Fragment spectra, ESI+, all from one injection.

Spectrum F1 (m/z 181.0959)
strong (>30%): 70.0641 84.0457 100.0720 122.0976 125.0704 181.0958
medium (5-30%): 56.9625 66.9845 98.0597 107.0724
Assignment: Ion formula probably C9H13N2O2+. Retention time: 35 s.
Peaks: 70.0641 = C4H8N+; 84.0457 = C4H6NO+ (loss of C5H7NO); 98.0597 = C5H8NO+ (loss of C4H5NO); 122.0976 = C8H12N+ (loss of CHNO2); 125.0704 = C6H9N2O+ (loss of C3H4O); 181.0958 = C9H13N2O2+ (precursor)

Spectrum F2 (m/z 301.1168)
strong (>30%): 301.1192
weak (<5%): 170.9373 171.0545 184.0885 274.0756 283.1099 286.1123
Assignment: Ion formula probably C16H17N2O4+. Retention time: 54 s.

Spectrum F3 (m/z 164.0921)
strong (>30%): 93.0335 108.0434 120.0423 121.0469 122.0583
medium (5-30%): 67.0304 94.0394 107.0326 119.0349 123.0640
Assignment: Likely 6-dimethylaminopurine, CN(C)c1ncnc2nc[nH]c12 (C7H9N5, [M+H]+). A better scan would help confirm this. Retention time: 32 s.
Peaks: 67.0304 = C3H3N2+ (loss of C4H7N3); 119.0349 = C5H3N4+ (loss of C2H7N)
Structure candidates for C7H9N5 [M+H]+, most likely first: 6-dimethylaminopurine, CN(C)c1ncnc2nc[nH]c12 (0.88); other (0.12)

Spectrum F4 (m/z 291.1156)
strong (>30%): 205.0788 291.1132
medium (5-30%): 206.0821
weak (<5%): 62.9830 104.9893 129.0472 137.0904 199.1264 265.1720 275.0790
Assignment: Formula candidates: C15H19N2O2S+ 0.42. Retention time: 104 s.

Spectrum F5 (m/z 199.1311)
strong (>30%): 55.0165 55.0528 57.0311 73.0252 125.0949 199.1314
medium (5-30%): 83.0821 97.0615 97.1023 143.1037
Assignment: By mass alone: 55.0528 C4H7+, 55.0165 C3H3O+. Retention time: 95 s.

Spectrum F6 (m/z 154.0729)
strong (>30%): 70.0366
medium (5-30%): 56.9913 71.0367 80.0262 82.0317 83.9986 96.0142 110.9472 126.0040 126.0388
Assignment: Ion formula probably C5H8N5O+. A better scan would help confirm this. Much of the strong signal is not assigned to this ion. Retention time: 79 s.

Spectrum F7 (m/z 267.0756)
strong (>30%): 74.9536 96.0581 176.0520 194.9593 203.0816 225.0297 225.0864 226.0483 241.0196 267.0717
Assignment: Ion formula probably C10H16N2NaO3S+. A better scan would help confirm this. Retention time: 34 s.

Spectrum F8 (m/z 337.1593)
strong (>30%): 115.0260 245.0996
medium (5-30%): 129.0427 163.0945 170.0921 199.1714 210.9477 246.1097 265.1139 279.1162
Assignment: Formula candidates: C13H25N2O8+ 0.11. Retention time: 100 s.

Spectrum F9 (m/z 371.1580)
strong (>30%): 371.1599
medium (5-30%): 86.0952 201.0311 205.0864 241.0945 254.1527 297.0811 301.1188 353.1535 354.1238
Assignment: By mass alone: 86.0952 C5H12N+. Possible markers: 86.0952 (leucine or isoleucine immonium). Retention time: 82 s.

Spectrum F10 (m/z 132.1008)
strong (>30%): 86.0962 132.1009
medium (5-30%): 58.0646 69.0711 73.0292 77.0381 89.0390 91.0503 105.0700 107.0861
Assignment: C6H14NO2+; most likely C6H13NO2 as [M+H]+. No structure assigned. A better scan would help confirm this. Retention time: 82 s.
Peaks: 58.0646 = C3H8N+ (loss of C3H6O2); 69.0711 = C5H9+ (loss of CH5NO2); 73.0292 = C3H5O2+ (loss of C3H9N); 86.0962 = C5H12N+ (loss of CH2O2); 132.1009 = C6H14NO2+ (precursor)

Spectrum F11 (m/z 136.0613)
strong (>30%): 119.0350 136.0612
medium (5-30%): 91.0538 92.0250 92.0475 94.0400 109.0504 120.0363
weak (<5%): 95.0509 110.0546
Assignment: The ion is C5H6N5+. A better scan would help confirm this. Retention time: 69 s.
Peaks: 92.0250 = C4H2N3+ (loss of CH4N2); 94.0400 = C4H4N3+ (loss of CH2N2); 109.0504 = C4H5N4+ (loss of HCN); 119.0350 = C5H3N4+ (loss of NH3); 136.0612 = C5H6N5+ (precursor)

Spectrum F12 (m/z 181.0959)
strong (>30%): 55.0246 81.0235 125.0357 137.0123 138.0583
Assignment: The ion is C9H13N2O2+. A better scan would help confirm this. Retention time: 64 s.

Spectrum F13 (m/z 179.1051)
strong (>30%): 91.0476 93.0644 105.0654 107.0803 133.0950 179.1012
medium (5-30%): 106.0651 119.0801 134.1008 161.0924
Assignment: Ion formula probably C11H15O2+. Much of the strong signal is not assigned to this ion. Retention time: 84 s.

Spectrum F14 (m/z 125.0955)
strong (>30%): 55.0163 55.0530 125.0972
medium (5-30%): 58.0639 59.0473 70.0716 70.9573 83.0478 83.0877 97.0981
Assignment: The ion is C8H13O+. A better scan would help confirm this. Retention time: 95 s.
Peaks: 55.0163 = C3H3O+ (loss of C5H10); 55.0530 = C4H7+ (loss of C4H6O); 83.0478 = C5H7O+ (loss of C3H6); 125.0972 = C8H13O+ (precursor)
Structure candidates, most likely first: gamma-Octanolactone, CCCCC1CCC(=O)O1 as [M+H-H2O]+ (0.23); CCCC1CCCC(=O)O1 as [M+H-H2O]+ (0.06); 2,6-Octadienal, CC=CCCC=CC=O as [M+H]+ (0.04); other (0.67)

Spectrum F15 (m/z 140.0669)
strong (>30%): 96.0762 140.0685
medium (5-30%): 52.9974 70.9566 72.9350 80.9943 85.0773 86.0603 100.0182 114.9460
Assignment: Ion formula probably C5H11NNaO2+. A better scan would help confirm this. Retention time: 28 s.

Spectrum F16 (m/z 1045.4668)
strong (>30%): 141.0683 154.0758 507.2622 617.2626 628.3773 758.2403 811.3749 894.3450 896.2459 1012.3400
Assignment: C46H77O26+; most likely C23H38O13 as [2M+H]+. No structure assigned. Class: Carboxylic acids and derivatives. Another ion of the same compound would help confirm this. Retention time: 99 s.
Peaks: 141.0683 = C11H9+; 617.2626 = C25H45O17+; 811.3749 = C33H63O22+

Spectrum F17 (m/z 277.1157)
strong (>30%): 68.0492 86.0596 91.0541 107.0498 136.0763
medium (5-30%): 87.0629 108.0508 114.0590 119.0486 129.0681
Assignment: [M+H]+ of C14H16N2O4; probably cyclo(3-Hydroxy-Pro-Tyr), O=C1NC(Cc2ccc(O)cc2)C(=O)N2CC(O)CC12 or a near isomer. Class: Carboxylic acids and derivatives. Retention time: 47 s.
Peaks: 68.0492 = C4H6N+; 86.0596 = C4H8NO+; 91.0541 = C7H7+; 107.0498 = C7H7O+; 119.0486 = C8H7O+; 129.0681 = C10H9+; 136.0763 = C8H10NO+
Structure candidates for C14H16N2O4 [M+H]+, most likely first: cyclo(3-Hydroxy-Pro-Tyr), O=C1NC(Cc2ccc(O)cc2)C(=O)N2CC(O)CC12 (0.72); other (0.28)

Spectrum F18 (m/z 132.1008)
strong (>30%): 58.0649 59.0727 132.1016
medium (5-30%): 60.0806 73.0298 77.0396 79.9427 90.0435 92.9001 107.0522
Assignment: C6H14NO2+; most likely C6H13NO2 as [M+H]+. No structure assigned. Retention time: 3 s.
Peaks: 58.0649 = C3H8N+ (loss of C3H6O2); 60.0806 = C3H10N+ (loss of C3H4O2); 132.1016 = C6H14NO2+ (precursor)
Structure candidates for C6H13NO2 [M+H]+, most likely first: Beta-alanine betaine, C[N+](C)(C)CCC(=O)[O-] (0.55); other (0.45)

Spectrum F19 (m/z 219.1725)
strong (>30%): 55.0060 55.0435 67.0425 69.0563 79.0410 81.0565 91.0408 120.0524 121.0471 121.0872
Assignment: The ion is C15H23O+. A better scan would help confirm this. Much of the strong signal is not assigned to this ion. Retention time: 108 s.

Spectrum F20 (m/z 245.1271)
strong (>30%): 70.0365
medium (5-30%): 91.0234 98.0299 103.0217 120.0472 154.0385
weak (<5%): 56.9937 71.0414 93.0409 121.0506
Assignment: Ion formula probably C14H17N2O2+. A better scan would help confirm this. Much of the strong signal is not assigned to this ion. Retention time: 77 s.

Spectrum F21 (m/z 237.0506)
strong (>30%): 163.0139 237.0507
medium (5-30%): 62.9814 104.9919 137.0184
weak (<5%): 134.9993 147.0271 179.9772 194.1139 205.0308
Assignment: Formula candidates: C10H9N2O5+ 0.33. Retention time: 22 s.

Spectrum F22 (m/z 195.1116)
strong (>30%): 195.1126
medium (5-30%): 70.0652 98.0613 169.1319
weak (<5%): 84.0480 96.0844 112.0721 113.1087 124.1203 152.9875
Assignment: Ion formula probably C10H15N2O2+. Retention time: 54 s.
Peaks: 70.0652 = C4H8N+; 98.0613 = C5H8NO+ (loss of C5H7NO); 195.1126 = C10H15N2O2+ (precursor)
Structure candidates for C10H14N2O2 [M+H]+, most likely first: O=C1C2CCCN2C(=O)C2CCCN12 (0.34); other (0.66)

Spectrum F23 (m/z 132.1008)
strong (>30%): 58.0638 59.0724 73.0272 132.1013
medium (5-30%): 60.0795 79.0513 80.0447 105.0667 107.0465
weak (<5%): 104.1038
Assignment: The ion is C6H14NO2+. A better scan would help confirm this. Retention time: 50 s.
Peaks: 58.0638 = C3H8N+ (loss of C3H6O2); 60.0795 = C3H10N+ (loss of C3H4O2); 73.0272 = C3H5O2+ (loss of C3H9N); 132.1013 = C6H14NO2+ (precursor)
Structure candidates, most likely first: (2-hydroxy-3-oxopropyl)-trimethylazanium, C[N+](C)(C)CC(O)C=O as [M]+ (0.17); Beta-alanine betaine, C[N+](C)(C)CCC(=O)[O-] as [M+H]+ (0.13); other (0.70)

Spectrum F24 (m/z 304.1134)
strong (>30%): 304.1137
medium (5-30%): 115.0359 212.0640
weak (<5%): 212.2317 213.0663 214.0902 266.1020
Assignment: Ion formula probably C14H19NNaO5+. Retention time: 57 s.
Peaks: 115.0359 = C3H8NaO3+; 304.1137 = C14H19NNaO5+ (precursor)

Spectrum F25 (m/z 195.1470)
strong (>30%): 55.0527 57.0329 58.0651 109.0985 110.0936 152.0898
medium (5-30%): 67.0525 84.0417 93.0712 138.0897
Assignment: The ion is C11H19N2O+. A better scan would help confirm this. Much of the strong signal is not assigned to this ion. Retention time: 94 s.

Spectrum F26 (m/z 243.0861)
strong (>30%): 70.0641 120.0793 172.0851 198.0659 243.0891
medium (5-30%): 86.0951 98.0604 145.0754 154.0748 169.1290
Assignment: The ion is C12H11N4O2+. A better scan would help confirm this. Retention time: 80 s.

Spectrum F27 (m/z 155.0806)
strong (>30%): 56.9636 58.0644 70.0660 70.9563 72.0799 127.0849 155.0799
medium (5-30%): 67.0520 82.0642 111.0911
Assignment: C7H11N2O2+; most likely C7H10N2O2 as [M+H]+. No structure assigned. Retention time: 28 s.
Peaks: 58.0644 = C3H8N+ (loss of C4H3NO2); 70.0660 = C4H8N+ (loss of C3H3NO2); 72.0799 = C4H10N+ (loss of C3HNO2); 82.0642 = C5H8N+ (loss of C2H3NO2); 111.0911 = C6H11N2+ (loss of CO2); 127.0849 = C6H11N2O+ (loss of CO); 155.0799 = C7H11N2O2+ (precursor)
Structure candidates for C7H10N2O2 [M+H]+, most likely first: Cyclo-prolylglycine, O=C1NCC(=O)N2CCCC12 (0.22); 1,4,5,6,7,8-hexahydro-[1,2]oxazolo[3,4-c]azepin-3-one, O=c1o[nH]c2c1CCCNC2 (0.07); other (0.71)

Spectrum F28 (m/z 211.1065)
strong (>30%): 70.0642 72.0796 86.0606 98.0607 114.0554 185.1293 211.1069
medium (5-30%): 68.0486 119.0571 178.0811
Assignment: Ion formula probably C10H15N2O3+. Class: Carboxylic acids and derivatives. Retention time: 33 s.
Peaks: 68.0486 = C4H6N+; 70.0642 = C4H8N+; 72.0796 = C4H10N+; 86.0606 = C4H8NO+; 98.0607 = C5H8NO+; 114.0554 = C5H8NO2+ (loss of C5H7NO); 211.1069 = C10H15N2O3+ (precursor)
Structure candidates for C10H14N2O3 [M+H]+, most likely first: Cyclic-Pro-hyp, O=C1C2CC(O)CN2C(=O)C2CCCN12 (0.38); other (0.62)

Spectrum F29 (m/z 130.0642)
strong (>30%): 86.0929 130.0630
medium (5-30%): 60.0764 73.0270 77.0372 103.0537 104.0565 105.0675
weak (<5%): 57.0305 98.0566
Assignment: Mass differences fit HCN to 103.0537. Retention time: 92 s.

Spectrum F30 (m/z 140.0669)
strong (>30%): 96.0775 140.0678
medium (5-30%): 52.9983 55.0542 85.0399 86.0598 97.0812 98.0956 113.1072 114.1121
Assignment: C5H11NNaO2+; most likely C5H11NO2 as [M+Na]+. No structure assigned. A better scan would help confirm this. Retention time: 52 s.
Peaks: 52.9983 = CH2NaO+ (loss of C4H9NO); 55.0542 = C4H7+ (loss of CH4NNaO2); 86.0598 = C4H8NO+ (loss of CH3NaO); 96.0775 = C4H11NNa+ (loss of CO2); 140.0678 = C5H11NNaO2+ (precursor)

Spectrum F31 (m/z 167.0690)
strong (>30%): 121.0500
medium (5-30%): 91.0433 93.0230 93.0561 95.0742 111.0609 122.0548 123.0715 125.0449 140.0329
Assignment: No annotation. Retention time: 107 s.

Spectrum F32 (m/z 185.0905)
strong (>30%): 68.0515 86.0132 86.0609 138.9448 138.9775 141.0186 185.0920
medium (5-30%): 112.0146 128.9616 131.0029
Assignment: The ion is C8H13N2O3+. A better scan would help confirm this. Retention time: 30 s.

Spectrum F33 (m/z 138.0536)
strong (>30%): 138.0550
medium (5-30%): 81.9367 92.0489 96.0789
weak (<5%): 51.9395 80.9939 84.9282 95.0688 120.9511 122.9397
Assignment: The ion is C7H8NO2+. A better scan would help confirm this. Retention time: 8 s.

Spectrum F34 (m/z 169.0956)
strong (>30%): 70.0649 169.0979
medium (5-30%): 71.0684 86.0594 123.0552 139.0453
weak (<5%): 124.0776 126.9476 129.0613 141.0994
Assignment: Ion formula probably C8H13N2O2+. Retention time: 36 s.
Peaks: 70.0649 = C4H8N+ (loss of C4H5NO2); 86.0594 = C4H8NO+ (loss of C4H5NO); 123.0552 = C6H7N2O+ (loss of C2H6O); 169.0979 = C8H13N2O2+ (precursor)

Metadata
Organism or sample type: Antarctic bacteria
Instrument: Agilent QTOF
Preparation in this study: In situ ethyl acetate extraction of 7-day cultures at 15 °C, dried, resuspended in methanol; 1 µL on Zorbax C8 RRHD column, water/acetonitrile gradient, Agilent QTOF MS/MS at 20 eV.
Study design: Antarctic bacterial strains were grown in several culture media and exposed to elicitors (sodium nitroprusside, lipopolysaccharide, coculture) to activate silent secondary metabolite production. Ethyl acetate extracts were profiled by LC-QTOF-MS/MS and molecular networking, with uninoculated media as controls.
Sample metadata: treatment: sodium nitroprusside (SNP)
Dataset: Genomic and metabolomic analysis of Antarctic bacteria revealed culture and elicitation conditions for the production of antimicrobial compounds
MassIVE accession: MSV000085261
